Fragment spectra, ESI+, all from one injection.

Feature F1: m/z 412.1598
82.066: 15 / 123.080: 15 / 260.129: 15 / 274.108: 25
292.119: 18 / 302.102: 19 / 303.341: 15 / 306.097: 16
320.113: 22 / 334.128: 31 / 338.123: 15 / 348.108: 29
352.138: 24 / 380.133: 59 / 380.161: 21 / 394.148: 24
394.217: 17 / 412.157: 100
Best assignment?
Best ion formula, uncertain: C19H26NO9+. Estimated probability 0.55. tR 7.5 min.

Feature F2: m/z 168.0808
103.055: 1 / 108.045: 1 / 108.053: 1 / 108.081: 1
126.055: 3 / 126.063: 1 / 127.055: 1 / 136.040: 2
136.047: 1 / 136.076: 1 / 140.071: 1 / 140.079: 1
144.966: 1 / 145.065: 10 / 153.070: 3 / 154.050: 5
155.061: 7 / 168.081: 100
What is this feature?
Low-mass fragments fit 127.055 C10H7+, 103.055 C8H7+. tR 7.6 min.

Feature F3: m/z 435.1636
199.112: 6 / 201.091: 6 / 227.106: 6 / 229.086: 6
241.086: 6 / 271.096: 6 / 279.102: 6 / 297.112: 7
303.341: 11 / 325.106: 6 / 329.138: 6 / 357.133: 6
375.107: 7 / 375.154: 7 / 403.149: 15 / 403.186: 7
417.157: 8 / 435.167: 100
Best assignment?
Best ion formula, uncertain: C22H27O9+. This scan alone may not settle the call. Estimated probability 0.79. tR 7.6 min.

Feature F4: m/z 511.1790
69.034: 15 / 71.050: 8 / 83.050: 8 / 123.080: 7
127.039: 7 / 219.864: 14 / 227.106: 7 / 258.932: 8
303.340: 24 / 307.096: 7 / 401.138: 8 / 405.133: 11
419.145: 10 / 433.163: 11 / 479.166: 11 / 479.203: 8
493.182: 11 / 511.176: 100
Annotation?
Low-mass fragments fit 127.039 C6H7O3+, 123.080 C8H11O+, 83.050 C5H7O+, 71.050 C4H7O+, 69.034 C4H5O+. tR 7.6 min.

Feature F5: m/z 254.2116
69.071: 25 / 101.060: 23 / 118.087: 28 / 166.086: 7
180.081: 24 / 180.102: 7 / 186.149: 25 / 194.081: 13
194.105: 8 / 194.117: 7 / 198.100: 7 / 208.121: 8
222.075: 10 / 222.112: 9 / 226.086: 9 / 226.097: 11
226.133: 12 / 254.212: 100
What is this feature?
Best ion formula, uncertain: C15H28NO2+. tR 7.6 min.

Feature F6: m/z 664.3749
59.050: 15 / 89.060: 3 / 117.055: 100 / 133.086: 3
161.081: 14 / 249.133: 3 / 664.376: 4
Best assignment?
Best ion formula, uncertain: C28H58NO16+. Class: Carboxylic acids and derivatives. Estimated probability 0.54. tR 7.6 min.
Possible structures for C28H54O16 [M+NH4]+ (probability): O=C(O)CCOCCOCCOCCOCCOCCOCCOCCOCCOCCOCCOCCOCCC(=O)O 11%; COC(=O)COCCOCCOCCOCCOCCOCCOCCOCCOCCOCCOCCOCC(=O)OC 3%; not listed 86%

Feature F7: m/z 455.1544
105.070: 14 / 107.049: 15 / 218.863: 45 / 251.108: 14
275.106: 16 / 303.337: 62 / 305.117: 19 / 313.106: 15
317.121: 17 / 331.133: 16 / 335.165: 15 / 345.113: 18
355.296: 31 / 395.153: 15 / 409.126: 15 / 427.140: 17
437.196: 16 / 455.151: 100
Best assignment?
Low-mass fragments fit 107.049 C7H7O+, 105.070 C8H9+. tR 7.7 min.

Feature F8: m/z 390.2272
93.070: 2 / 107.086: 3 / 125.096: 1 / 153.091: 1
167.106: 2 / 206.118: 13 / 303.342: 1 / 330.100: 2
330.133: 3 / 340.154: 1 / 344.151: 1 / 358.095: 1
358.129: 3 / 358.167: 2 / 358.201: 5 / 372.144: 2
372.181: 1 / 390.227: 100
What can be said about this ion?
Main product ions: 358.201 C21H28NO4+, 206.118 C12H16NO2+, 107.086 C8H11+. Best ion formula, uncertain: C22H32NO5+. Estimated probability 0.90. tR 7.7 min.

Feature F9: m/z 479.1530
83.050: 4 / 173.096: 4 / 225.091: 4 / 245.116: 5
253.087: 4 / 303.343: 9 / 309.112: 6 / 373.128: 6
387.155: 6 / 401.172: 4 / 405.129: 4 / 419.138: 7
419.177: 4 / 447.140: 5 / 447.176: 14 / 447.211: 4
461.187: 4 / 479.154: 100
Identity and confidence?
Best ion formula, uncertain: C21H28NaO11+. Estimated probability 0.57. tR 7.7 min.

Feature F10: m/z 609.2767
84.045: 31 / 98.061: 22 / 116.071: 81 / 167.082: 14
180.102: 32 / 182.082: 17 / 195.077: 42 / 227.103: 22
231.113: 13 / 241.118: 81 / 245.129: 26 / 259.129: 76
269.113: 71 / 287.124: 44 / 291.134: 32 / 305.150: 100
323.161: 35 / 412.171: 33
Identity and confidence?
Candidate ion formulas, none certain: C28H41N4O11+ 0.12. Low-mass fragments fit 167.082 C8H11N2O2+, 116.071 C5H10NO2+, 98.061 C5H8NO+, 84.045 C4H6NO+. Possible markers: 84.045 (glutamate or glutamine fragment). tR 7.7 min.

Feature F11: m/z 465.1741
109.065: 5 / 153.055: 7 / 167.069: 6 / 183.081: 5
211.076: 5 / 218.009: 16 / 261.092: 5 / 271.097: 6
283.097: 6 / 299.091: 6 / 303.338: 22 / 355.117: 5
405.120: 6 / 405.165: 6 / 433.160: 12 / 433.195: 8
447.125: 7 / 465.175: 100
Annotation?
Low-mass fragments fit 153.055 C8H9O3+, 109.065 C7H9O+. tR 7.7 min.

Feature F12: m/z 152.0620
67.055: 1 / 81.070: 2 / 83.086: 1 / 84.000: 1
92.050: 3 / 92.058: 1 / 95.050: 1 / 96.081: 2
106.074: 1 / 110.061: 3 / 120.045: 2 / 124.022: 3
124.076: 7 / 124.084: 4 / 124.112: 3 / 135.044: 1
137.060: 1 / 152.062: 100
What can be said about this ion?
Mass differences fit C5H8 to 84.000. tR 7.8 min.

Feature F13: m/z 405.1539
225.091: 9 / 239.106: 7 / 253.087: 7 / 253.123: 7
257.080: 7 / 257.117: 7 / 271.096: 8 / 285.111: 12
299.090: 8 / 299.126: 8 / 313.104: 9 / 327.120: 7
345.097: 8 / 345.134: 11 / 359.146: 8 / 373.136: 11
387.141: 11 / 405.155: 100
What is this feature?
Ion formula C21H25O8+; adduct and structure open. Estimated probability 0.98. tR 7.8 min.

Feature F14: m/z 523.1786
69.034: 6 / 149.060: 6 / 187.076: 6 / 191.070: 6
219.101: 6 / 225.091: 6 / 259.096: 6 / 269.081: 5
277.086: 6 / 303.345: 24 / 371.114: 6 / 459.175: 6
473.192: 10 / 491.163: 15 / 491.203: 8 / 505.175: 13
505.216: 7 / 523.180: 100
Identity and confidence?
Fragments: 371.114 C20H19O7+, 277.086 C18H13O3+, 225.091 C15H13O2+, 219.101 C13H15O3+, 191.070 C11H11O3+, 69.034 C4H5O+. Best ion formula, uncertain: C23H32NaO12+. tR 7.8 min.

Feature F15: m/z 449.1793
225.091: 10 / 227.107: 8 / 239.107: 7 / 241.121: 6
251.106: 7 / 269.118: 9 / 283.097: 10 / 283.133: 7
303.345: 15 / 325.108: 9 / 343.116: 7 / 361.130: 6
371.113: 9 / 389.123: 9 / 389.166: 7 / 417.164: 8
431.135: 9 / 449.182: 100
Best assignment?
Best ion formula, uncertain: C23H29O9+. This scan alone may not settle the call. Estimated probability 0.76. tR 7.8 min.

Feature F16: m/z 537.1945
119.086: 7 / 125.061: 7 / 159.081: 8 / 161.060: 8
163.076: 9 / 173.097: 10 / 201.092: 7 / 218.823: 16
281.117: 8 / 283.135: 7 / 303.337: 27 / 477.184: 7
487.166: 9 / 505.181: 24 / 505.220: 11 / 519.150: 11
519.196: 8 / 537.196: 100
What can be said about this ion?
Low-mass fragments fit 119.086 C9H11+. tR 7.9 min.

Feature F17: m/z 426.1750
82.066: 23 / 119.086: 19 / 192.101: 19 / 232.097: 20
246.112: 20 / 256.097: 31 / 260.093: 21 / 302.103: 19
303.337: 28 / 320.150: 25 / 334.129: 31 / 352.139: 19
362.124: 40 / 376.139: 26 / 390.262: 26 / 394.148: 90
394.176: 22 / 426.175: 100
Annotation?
Best ion formula, uncertain: C20H28NO9+. This ion alone may not settle the call. Estimated probability 0.64. tR 7.9 min.

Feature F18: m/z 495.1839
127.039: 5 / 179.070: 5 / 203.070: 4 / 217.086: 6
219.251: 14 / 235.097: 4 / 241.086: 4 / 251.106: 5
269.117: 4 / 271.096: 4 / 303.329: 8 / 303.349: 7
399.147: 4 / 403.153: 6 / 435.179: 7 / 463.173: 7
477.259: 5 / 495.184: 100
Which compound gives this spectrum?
Low-mass fragments fit 127.039 C6H7O3+. tR 7.9 min.

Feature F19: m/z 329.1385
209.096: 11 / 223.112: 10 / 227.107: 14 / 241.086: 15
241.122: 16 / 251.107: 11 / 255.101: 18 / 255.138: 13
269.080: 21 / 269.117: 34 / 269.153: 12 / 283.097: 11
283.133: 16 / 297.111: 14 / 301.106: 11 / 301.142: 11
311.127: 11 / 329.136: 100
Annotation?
Mass differences fit CH2O2 to 283.133, C2H6O to 283.097, C2H4O2 to 269.117, C2H2O3 to 255.138. tR 7.9 min.

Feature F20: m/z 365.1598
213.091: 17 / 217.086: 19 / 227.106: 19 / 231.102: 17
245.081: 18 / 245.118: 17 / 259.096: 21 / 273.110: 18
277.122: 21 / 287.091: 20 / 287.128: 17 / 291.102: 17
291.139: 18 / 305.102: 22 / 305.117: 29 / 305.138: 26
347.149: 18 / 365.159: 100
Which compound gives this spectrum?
Likely formula C19H24O7 ([M+H]+, ion C19H25O7+). Estimated probability 0.71. tR 7.9 min.

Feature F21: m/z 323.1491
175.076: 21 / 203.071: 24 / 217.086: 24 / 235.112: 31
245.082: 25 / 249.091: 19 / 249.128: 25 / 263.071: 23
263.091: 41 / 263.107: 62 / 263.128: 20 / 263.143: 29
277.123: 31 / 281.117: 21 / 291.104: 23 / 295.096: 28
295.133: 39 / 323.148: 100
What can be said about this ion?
Ion formula C17H23O6+; adduct and structure open. This ion alone may not settle the call. tR 7.9 min.

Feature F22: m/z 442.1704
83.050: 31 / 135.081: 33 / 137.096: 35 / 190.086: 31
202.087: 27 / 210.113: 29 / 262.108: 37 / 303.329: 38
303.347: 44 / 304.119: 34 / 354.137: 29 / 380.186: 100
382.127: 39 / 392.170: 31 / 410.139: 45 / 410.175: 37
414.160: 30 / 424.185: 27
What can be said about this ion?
Mass differences fit C6H12O6 to 262.108. Low-mass fragments fit 137.096 C9H13O+, 135.081 C9H11O+. tR 7.9 min.

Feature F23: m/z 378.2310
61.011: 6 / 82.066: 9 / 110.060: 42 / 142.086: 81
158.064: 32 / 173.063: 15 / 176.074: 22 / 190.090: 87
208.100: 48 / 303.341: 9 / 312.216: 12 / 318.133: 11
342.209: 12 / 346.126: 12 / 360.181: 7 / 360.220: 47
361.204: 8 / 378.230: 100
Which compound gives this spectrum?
Likely formula C18H35NO5S ([M+H]+, ion C18H36NO5S+). Estimated probability 0.78. tR 8.0 min.

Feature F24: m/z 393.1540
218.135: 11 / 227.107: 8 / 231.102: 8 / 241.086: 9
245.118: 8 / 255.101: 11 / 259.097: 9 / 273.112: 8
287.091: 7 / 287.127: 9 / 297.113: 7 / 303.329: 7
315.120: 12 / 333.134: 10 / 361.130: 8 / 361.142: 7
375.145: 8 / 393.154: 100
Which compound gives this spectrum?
Likely formula C20H24O8 ([M+H]+, ion C20H25O8+). Estimated probability 0.83. tR 8.0 min.

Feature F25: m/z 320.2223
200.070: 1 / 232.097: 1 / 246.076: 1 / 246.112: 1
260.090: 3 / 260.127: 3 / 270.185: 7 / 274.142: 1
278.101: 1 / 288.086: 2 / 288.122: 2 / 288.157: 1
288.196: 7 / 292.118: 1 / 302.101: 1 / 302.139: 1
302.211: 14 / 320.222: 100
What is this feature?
Best ion formula, uncertain: C19H30NO3+. This spectrum alone may not be enough to confirm it. Estimated probability 0.60. tR 8.0 min.

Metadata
Listed for the study as a whole: Synechococcus, environmental samples
Instrument: Orbitrap QExactive HF
Preparation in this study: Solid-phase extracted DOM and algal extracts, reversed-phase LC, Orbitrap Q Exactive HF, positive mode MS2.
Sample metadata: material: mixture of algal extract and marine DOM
Data set: DOM Interlab-LCMS 2021 - lab15
Repository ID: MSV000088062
